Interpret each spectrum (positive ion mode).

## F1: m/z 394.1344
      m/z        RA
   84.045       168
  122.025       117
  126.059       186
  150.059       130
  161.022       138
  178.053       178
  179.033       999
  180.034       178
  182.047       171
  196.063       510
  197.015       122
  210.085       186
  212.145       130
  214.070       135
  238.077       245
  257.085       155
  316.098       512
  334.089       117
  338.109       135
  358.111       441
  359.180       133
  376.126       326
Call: Mass differences fit 2 H2O to 358.111, C6H12O6 to 214.070. RT 69 s.

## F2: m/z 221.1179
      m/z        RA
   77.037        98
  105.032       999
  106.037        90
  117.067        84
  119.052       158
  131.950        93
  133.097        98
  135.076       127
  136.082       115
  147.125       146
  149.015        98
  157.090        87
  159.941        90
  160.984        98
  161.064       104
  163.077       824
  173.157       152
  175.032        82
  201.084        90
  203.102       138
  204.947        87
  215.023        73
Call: Best ion formula, uncertain: C13H17O3+. Another ion of the same compound would help confirm this. RT 269 s.

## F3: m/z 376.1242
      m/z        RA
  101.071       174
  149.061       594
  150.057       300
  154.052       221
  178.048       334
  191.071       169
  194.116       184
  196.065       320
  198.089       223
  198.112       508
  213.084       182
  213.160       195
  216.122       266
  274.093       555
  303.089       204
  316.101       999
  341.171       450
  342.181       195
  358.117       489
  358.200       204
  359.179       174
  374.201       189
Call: Best ion formula, uncertain: C15H22NO10+. RT 153 s.

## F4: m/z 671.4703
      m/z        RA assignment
   79.054       126   C6H7+
   83.085       112  C6H11+
   97.098       149
  123.082       119
  125.097       251 C8H13O+
  143.107        98 C8H15O2+
  171.102       261 C9H15O3+
  189.099       103
  227.127       999 C12H19O4+
  228.133       103
  239.097       128
  245.137       112 C12H21O5+
  397.226       652
  398.224       194
  413.221       162
  415.230       750 C21H35O8+
  416.238       149 C21H36O8+•
  483.376       533
  486.339       107
  598.327       117
  653.462       590 C37H65O9+
  669.481       105
Call: Best ion formula, uncertain: C37H67O10+. RT 471 s.

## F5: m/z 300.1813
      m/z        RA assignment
   75.044        40
   86.022        42
   97.068        50
   99.041        41
  105.070        46   C8H9+
  118.083        42
  138.128       999 C9H16N+
  139.130        72
  149.062       104
  155.066        42
  156.141       167
  168.138        38
  169.092        49
  178.999        43
  180.145        52
  188.096       109
  209.164        40
  237.857        39
  252.163        73
  265.150        79
  282.165        47
  300.182       617 C15H26NO5+ precursor
Call: Best ion formula, uncertain: C15H26NO5+. RT 189 s.

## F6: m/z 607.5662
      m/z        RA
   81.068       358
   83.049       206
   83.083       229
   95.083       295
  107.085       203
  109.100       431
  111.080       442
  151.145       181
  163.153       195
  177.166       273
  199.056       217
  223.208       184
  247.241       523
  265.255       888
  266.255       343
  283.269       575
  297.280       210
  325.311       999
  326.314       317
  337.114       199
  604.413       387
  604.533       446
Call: Ion formula C39H75O4+; adduct and structure open. Much of the strong signal is not assigned to this ion. RT 545 s.

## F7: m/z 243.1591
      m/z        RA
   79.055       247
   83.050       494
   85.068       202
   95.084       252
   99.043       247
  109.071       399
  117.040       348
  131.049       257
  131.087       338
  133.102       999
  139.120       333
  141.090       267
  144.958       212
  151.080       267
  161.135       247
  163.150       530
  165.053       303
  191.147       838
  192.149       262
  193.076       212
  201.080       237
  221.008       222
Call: Best ion formula, uncertain: C13H23O4+. Much of the strong signal is not assigned to this ion. RT 201 s.

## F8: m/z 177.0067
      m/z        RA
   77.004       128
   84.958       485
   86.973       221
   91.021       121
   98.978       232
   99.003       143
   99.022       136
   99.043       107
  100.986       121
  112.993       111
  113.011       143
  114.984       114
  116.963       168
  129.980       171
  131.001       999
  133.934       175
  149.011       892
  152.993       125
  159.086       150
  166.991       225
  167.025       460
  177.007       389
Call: Reads as metal adduct ion. This scan alone may not settle the call. RT 94 s.

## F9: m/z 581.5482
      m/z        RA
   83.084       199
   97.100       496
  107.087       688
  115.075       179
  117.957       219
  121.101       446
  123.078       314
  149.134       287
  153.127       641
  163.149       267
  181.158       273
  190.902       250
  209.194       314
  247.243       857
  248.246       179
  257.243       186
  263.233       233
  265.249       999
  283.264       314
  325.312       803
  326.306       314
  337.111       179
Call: Best ion formula, uncertain: C37H73O4+. RT 528 s.

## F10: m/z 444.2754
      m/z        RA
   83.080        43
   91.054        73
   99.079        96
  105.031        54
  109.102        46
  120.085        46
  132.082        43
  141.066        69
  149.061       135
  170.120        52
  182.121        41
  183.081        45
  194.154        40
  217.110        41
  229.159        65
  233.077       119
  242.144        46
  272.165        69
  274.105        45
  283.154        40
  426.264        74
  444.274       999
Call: Best ion formula, uncertain: C26H38NO5+. RT 226 s.

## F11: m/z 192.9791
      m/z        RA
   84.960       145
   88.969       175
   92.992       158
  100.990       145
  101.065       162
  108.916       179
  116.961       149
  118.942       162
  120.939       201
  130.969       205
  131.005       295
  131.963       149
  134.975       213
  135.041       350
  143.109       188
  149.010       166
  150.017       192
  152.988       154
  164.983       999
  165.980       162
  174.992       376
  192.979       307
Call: Mass differences fit CO to 164.983. RT 81 s.

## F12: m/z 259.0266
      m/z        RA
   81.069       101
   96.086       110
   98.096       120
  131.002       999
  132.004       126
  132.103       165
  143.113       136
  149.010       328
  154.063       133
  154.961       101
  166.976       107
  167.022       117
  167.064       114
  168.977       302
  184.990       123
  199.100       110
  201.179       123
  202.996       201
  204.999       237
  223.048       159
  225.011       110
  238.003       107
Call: By mass alone: 81.069 C6H9+. RT 104 s.

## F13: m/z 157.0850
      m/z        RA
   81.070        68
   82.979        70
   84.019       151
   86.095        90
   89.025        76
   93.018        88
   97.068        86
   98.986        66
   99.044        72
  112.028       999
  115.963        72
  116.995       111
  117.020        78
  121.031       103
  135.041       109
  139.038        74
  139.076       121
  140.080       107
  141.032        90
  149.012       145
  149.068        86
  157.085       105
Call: Mass differences fit C2H7N to 112.028. By mass alone: 81.070 C6H9+. RT 81 s.

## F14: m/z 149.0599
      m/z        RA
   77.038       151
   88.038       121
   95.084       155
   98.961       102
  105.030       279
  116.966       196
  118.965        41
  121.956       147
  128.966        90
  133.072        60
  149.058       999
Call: Ion formula C9H9O2+; adduct and structure open. RT 501 s.

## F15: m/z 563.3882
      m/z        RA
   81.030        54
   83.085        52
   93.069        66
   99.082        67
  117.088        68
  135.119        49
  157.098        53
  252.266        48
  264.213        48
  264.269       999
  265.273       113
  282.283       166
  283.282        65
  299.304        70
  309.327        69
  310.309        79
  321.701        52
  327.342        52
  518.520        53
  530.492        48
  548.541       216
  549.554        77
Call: By mass alone: 93.069 C7H9+, 83.085 C6H11+. RT 538 s.

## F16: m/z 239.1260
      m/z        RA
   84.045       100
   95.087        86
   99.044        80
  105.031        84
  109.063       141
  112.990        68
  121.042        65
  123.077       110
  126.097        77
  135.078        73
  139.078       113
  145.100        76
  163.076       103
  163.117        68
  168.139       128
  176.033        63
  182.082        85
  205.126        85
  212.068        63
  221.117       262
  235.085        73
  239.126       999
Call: Best ion formula, uncertain: C11H20NaO4+. Another ion of the same compound would help confirm this. RT 172 s.

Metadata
Source: Homo sapiens
Instrument: maXis
Extract: 90% EtOH
Clinical group: vaginal birth
Material: stool
Treatment: antibiotic use within <6 months
Project: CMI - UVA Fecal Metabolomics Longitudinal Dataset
